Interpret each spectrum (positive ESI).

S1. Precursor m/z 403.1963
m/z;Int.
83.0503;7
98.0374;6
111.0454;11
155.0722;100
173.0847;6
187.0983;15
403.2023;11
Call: Low-mass fragments fit 111.0454 C6H7O2+. Formula candidates: C20H27N4O5+ (score 0.18, explains 100%). Elutes at 0.2 min.

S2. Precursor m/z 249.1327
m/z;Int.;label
83.0505;22;C5H7O+ loss of C6H14O5
84.9607;18;
87.0450;9;C4H7O2+ loss of C7H14O4
97.0660;17;C6H9O+ loss of C5H12O5
103.0764;9;C5H11O2+ loss of C6H10O4
111.0443;100;C6H7O2+ loss of C5H14O4
112.0490;5;
115.0769;65;C6H11O2+ loss of C5H10O4
121.0767;6;
129.0546;57;C6H9O3+ loss of C5H12O3
137.1485;6;
143.0702;45;C7H11O3+ loss of C4H10O3
155.0704;53;
161.0808;58;C7H13O4+ loss of C4H8O2
173.0807;43;C8H13O4+ loss of C3H8O2
175.0525;19;
187.0963;52;C9H15O4+ loss of C2H6O2
192.9131;20;
193.0609;41;
203.9415;23;
208.9454;6;
210.9241;19;
217.1104;43;
224.9282;6;
225.0453;11;
226.9260;22;
226.9547;37;
238.9186;6;
Call: C11H21O6+; most likely C11H20O6 as [M+H]+. No structure assigned. Confidence 0.90. Elutes at 0.3 min.
Ranked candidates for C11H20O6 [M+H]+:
6-O-[2-(2-hydroxyethoxy)ethyl] 1-O-methyl hexanedioate, COC(=O)CCCCC(=O)OCCOCCO (in silico) 7%
O=C(O)CCCCCC(=O)OCCOCCO (in silico) 4%
COCCOC(=O)CCCCC(=O)OCCO (in silico) 3%
other 86%

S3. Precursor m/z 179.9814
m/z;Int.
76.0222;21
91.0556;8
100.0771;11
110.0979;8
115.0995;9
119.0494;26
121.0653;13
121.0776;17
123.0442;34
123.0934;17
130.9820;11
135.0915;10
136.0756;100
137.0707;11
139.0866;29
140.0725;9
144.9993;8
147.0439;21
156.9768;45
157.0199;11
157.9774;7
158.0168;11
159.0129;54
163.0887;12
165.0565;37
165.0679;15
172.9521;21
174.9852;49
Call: No annotation. Elutes at 0.3 min.

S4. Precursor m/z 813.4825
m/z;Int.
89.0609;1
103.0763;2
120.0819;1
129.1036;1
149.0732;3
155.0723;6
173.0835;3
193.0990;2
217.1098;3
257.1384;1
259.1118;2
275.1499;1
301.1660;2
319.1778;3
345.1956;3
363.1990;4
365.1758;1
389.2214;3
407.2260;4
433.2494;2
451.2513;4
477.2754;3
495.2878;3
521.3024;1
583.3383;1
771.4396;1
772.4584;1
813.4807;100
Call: Precursor loses C3H6 to 771.4396. Low-mass fragments fit 129.1036 C6H13N2O+, 120.0819 C8H10N+, 89.0609 C4H9O2+. Elutes at 4.3 min.

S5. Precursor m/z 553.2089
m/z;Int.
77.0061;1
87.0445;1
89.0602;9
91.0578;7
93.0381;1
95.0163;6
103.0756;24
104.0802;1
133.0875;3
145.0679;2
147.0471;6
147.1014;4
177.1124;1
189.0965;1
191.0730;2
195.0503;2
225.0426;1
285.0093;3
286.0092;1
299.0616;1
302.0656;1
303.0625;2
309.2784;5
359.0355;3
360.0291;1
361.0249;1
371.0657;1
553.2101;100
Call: Low-mass fragments fit 89.0602 C4H9O2+, 87.0445 C4H7O2+. Elutes at 8.0 min.

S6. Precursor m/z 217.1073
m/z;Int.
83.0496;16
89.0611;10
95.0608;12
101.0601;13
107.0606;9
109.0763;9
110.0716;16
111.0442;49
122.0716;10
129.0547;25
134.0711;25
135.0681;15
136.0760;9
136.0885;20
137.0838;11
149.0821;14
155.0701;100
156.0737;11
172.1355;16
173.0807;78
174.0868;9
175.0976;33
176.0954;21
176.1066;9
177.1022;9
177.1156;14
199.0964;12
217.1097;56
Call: Precursor loses H2O to 199.0964, C2H2O to 175.0976. Low-mass fragments fit 109.0763 C6H9N2+, 95.0608 C5H7N2+, 89.0611 C4H9O2+. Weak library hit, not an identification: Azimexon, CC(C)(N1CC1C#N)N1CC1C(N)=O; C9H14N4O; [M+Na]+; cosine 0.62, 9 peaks. Elutes at 10.6 min.

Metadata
Sample origin: Homo sapiens
Mass spectrometer: Q Exactive
Preparation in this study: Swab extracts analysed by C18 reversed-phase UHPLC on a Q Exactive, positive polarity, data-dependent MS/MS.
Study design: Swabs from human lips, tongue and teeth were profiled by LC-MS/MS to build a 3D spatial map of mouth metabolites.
Material: mouth swab
Method: C18 RP-UHPLC, Q Exactive, positive mode
Data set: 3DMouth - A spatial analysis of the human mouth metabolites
